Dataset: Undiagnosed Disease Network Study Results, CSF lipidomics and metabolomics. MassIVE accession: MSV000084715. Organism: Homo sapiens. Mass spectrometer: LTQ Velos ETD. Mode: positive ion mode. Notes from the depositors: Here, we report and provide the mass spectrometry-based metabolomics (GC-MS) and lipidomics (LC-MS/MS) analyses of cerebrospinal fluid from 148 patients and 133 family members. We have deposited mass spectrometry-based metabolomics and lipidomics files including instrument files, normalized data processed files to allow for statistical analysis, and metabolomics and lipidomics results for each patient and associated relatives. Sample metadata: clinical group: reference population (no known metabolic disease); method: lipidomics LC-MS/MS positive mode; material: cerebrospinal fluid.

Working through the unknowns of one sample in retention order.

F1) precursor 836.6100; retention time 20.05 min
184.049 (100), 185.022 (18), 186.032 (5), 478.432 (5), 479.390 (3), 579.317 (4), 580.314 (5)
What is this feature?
Best ion formula, uncertain: C44H86NO13+. This scan alone may not settle the call. Some main peaks are unassigned, so the spectrum may be mixed.

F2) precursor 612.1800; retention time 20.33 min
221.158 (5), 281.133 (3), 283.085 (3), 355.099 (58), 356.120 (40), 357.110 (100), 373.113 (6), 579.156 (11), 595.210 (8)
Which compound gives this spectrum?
Reads as siloxane background ion. This scan alone may not settle the call. Confidence 0.90.

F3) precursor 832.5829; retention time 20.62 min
146.982 (38, C2H5NaO4P+), 341.306 (8, C21H41O3+), 489.239 (4, C25H39NaO6P+), 627.537 (15, C41H71O4+), 649.518 (100), 773.512 (17, C43H75NaO8P+ (C3H9N lost)), 832.586 (5, precursor)
What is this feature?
Tentatively the lipid PC 38:4 (C46H84NO8P, [M+Na]+). Confidence 0.50.

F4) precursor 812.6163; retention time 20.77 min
184.077 (100, C12H10NO+), 185.028 (3), 631.688 (9), 632.677 (10), 649.716 (4), 650.727 (4), 752.585 (11), 753.577 (20)
Which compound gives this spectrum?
Likely formula C46H86NO8P ([M+H]+, ion C46H87NO8P+). Likely class: Glycerophospholipids. This scan alone may not settle the call. Confidence 0.84.

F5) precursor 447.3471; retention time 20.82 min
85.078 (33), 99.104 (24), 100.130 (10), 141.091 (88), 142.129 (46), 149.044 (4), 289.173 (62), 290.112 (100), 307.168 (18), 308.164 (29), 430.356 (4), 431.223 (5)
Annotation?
Best ion formula, uncertain: C28H47O4+. Some main peaks are unassigned, so the spectrum may be mixed.

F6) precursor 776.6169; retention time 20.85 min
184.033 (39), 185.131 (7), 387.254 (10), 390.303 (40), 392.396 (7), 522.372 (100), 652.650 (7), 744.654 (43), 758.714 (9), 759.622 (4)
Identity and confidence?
Best ion formula, uncertain: C43H87NO8P+. This scan alone may not settle the call.

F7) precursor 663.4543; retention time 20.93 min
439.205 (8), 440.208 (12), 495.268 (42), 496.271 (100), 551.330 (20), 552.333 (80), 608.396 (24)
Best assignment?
Tentatively Tris(2,4-di-tert-butylphenyl)phosphate, CC(C)(C)c1ccc(OP(=O)(Oc2ccc(C(C)(C)C)cc2C(C)(C)C)Oc2ccc(C(C)(C)C)cc2C(C)(C)C)c(C(C)(C)C)c1 (C42H63O4P, [M+H]+).

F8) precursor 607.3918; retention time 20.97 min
439.205 (24, C26H32O4P+), 495.267 (100, C30H40O4P+), 551.330 (25, C34H48O4P+ (C4H8 lost))
What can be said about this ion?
Likely formula C38H55O4P ([M+H]+, ion C38H56O4P+). Likely class: Organic phosphoric acids and derivatives. Confidence 0.88.
Candidates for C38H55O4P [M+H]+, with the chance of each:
- CC(C)(C)c1ccc(OP(=O)(Oc2ccc(C(C)(C)C)cc2C(C)(C)C)Oc2ccc(C(C)(C)C)cc2C(C)(C)C)cc1 (in silico) (0.16)
- (2-tert-butylphenyl) bis(2,4-ditert-butylphenyl) phosphate, CC(C)(C)c1ccc(OP(=O)(Oc2ccccc2C(C)(C)C)Oc2ccc(C(C)(C)C)cc2C(C)(C)C)c(C(C)(C)C)c1 (0.04)
- something else (0.80)
